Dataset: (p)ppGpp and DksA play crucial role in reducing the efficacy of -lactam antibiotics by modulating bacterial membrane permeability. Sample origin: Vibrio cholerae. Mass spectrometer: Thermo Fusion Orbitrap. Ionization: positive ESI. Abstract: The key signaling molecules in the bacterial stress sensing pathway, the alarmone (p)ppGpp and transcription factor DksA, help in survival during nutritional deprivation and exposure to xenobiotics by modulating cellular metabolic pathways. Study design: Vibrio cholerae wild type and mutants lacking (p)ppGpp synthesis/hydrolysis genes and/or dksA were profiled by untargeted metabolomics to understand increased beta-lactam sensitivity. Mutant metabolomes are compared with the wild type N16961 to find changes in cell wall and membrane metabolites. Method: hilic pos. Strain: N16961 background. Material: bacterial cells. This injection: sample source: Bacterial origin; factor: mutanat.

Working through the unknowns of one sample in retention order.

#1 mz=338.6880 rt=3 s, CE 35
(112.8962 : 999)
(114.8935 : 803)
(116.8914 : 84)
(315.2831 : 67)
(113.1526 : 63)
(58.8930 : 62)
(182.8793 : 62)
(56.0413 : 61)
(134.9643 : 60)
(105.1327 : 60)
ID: Likely inorganic or metal-containing ion. A better scan would help confirm this. Estimated probability 0.78.

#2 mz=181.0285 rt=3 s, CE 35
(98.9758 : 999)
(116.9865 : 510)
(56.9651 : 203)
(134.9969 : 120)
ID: Likely inorganic or metal-containing ion. Estimated probability 0.80.

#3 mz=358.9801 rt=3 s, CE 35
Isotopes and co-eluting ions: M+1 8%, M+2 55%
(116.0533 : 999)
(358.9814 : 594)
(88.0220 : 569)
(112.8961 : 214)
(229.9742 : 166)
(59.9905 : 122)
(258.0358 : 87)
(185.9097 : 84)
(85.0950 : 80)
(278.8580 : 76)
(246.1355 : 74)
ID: Reads as aluminium adduct ion (AlC15H8O7S+). Estimated probability 0.62.

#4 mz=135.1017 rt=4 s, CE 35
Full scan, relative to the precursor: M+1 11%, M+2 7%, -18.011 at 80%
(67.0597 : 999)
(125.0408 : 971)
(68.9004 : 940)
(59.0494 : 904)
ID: Ion C6H15O3+, likely [M+H]+ of C6H14O3; structure open. Much of the strong signal is not assigned to this ion.

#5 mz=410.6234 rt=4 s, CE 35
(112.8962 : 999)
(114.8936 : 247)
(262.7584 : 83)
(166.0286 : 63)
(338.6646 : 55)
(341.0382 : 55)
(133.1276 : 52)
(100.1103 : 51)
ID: Likely inorganic or metal-containing ion. A better scan would help confirm this. Estimated probability 0.78.

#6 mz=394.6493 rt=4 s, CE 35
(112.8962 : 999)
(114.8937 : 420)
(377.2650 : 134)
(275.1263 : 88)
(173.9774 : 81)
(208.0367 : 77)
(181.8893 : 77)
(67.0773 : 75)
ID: Likely inorganic or metal-containing ion. A better scan would help confirm this. Estimated probability 0.78.

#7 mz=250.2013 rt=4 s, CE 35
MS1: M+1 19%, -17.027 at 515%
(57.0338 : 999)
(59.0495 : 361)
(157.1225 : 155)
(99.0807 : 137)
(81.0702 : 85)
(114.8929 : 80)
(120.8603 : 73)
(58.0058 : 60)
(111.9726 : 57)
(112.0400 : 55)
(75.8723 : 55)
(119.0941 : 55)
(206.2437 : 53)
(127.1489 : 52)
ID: Best ion formula, uncertain: C12H28NO4+. Estimated probability 0.67.
Ranked candidates for C12H24O4 [M+NH4]+: C=CCOCC(C)OCC(C)OCC(C)O (30%); 2-[2-(2-prop-2-enoxypropoxy)propoxy]propan-1-ol, C=CCOC(C)COC(C)COC(C)CO (5%); other (65%)

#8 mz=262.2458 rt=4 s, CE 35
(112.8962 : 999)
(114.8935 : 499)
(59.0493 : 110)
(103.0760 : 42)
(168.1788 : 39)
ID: Composition C15H33O3+; not identified further. The selected precursor is its M+1 isotope peak. The spectrum may be mixed.

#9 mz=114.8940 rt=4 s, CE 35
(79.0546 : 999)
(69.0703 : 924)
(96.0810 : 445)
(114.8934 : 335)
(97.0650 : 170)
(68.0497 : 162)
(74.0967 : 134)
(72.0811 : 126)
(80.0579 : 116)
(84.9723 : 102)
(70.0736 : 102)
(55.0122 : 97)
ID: Not annotated.

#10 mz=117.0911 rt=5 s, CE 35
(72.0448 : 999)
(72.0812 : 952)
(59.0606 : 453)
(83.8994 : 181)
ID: Best ion formula, uncertain: C6H13O2+. May be an in-source fragment. Much of the strong signal is not assigned to this ion. The spectrum may be mixed.

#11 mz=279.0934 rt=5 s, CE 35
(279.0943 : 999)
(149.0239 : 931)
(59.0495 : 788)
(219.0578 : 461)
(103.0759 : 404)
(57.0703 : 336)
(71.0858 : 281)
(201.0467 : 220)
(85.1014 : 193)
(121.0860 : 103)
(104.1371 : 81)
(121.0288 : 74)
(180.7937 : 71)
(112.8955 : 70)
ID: Best ion formula, uncertain: C18H16OP+. The spectrum may be mixed.

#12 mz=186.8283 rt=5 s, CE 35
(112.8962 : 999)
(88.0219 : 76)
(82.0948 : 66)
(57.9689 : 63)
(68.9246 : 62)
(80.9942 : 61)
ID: Likely inorganic or metal-containing ion. A better scan would help confirm this. Estimated probability 0.78.

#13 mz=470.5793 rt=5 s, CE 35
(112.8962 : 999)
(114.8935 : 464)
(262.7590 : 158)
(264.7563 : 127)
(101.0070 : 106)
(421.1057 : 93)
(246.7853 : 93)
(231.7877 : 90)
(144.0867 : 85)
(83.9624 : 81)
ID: Likely inorganic or metal-containing ion. Estimated probability 0.80.

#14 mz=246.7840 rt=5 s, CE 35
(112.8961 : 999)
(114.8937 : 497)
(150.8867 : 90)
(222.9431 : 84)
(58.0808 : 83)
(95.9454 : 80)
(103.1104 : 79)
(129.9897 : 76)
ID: Likely inorganic or metal-containing ion. A better scan would help confirm this. Estimated probability 0.78.

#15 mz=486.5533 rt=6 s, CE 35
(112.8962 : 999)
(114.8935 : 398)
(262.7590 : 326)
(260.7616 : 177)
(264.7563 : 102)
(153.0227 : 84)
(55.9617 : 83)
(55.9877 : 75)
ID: Likely inorganic or metal-containing ion. Estimated probability 0.80.
